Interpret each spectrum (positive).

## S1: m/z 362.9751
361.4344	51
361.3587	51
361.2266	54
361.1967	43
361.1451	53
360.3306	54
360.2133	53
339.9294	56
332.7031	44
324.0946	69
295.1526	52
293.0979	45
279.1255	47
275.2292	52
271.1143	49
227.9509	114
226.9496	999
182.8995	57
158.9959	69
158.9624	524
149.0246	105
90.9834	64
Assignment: Likely inorganic or metal-containing ion. Confidence 0.80. It comes off at 11.2 min.

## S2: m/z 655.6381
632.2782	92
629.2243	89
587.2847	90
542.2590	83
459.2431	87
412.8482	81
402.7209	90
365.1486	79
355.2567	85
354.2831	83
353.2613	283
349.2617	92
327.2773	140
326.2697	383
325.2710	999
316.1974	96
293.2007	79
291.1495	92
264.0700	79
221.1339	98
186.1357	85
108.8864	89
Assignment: Tentative composition C40H83N2O4+. Another ion of the same compound would help confirm this. Confidence 0.58. It comes off at 7.8 min.
Fragment ions: 326.2697: C19H36NO3+; 325.2710: C20H37O3+

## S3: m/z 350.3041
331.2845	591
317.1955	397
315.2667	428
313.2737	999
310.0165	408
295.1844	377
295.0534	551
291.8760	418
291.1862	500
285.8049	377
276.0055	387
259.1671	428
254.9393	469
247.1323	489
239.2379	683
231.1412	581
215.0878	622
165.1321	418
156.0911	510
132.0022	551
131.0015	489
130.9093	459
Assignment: Tentative composition C22H40NO2+. It comes off at 8.0 min.

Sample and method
Source: Cyanobacteria
Instrument: maXis
Preparation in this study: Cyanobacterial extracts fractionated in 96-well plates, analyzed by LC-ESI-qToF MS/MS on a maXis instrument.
Method: LC-ESI-qToF MS/MS, maXis
Data set: Cyanobacteria
